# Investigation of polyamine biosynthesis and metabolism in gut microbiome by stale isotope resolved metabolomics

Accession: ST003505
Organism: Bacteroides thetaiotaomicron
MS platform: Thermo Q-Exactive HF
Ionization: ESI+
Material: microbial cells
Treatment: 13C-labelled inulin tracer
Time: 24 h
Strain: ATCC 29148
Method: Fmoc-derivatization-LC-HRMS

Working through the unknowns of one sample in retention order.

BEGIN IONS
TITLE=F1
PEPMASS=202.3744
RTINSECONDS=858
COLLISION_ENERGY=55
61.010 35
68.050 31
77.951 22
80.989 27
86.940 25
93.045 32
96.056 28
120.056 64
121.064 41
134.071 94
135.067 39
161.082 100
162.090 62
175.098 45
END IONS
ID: No confident match or formula.

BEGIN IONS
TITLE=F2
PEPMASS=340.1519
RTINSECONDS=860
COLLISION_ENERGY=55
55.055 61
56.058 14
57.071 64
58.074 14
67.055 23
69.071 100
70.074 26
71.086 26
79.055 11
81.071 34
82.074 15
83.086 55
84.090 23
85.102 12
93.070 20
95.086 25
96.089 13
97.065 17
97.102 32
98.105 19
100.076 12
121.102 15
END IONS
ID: Fragments with one fitting formula: 121.102 C9H13+, 100.076 C5H10NO+, 97.102 C7H13+, 97.065 C6H9O+, 95.086 C7H11+, 93.070 C7H9+, 85.102 C6H13+, 83.086 C6H11+, 81.071 C6H9+, 79.055 C6H7+, 69.071 C5H9+. The spectrum may be mixed.

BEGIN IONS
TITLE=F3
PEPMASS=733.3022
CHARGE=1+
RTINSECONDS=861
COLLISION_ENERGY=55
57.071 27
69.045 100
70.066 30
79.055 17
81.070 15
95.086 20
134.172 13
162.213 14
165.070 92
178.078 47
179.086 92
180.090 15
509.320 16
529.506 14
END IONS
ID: Fragments with one fitting formula: 95.086 C7H11+, 81.070 C6H9+, 79.055 C6H7+, 69.045 C3H5N2+.

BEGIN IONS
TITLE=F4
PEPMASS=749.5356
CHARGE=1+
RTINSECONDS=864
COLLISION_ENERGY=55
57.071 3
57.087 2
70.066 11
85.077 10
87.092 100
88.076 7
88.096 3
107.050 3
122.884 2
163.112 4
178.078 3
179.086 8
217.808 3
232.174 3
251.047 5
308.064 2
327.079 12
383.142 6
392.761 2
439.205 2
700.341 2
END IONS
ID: Fragments with one fitting formula: 88.076 C4H10NO+, 87.092 C4H11N2+, 85.077 C4H9N2+, 70.066 C4H8N+.

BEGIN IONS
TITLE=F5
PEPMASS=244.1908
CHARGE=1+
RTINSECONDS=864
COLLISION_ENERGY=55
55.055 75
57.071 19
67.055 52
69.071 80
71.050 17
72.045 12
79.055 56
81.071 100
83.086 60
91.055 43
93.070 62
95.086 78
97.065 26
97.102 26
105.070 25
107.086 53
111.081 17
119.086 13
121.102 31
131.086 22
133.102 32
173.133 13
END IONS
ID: Likely formula C13H25NO3 ([M+H]+, ion C13H26NO3+).
Annotated peaks: 173.133 C13H17+; 133.102 C10H13+; 131.086 C10H11+; 121.102 C9H13+; 119.086 C9H11+; 111.081 C7H11O+; 107.086 C8H11+; 105.070 C8H9+; 97.102 C7H13+; 97.065 C6H9O+; 95.086 C7H11+; 93.070 C7H9+; 91.055 C7H7+; 83.086 C6H11+; 81.071 C6H9+; 79.055 C6H7+; 72.045 C3H6NO+; 71.050 C4H7O+; 69.071 C5H9+; 67.055 C5H7+; 57.071 C4H9+; 55.055 C4H7+

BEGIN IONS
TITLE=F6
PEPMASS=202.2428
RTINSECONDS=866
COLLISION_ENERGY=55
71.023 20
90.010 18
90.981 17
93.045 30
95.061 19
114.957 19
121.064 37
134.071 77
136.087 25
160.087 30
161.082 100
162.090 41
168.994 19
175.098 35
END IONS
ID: No annotation.

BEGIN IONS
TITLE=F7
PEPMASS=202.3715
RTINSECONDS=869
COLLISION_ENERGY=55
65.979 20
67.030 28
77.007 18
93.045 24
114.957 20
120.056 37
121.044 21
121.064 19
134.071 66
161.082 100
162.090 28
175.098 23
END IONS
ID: Unassigned.

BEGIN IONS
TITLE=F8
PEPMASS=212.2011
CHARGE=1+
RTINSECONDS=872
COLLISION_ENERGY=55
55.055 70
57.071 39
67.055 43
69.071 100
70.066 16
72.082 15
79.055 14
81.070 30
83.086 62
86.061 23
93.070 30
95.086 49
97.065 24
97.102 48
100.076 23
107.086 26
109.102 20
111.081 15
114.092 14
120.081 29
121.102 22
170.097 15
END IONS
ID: Fragments with one fitting formula: 114.092 C6H12NO+, 111.081 C7H11O+, 109.102 C8H13+, 100.076 C5H10NO+, 97.102 C7H13+, 97.065 C6H9O+, 95.086 C7H11+, 86.061 C4H8NO+, 83.086 C6H11+, 81.070 C6H9+, 72.082 C4H10N+, 70.066 C4H8N+, 69.071 C5H9+.
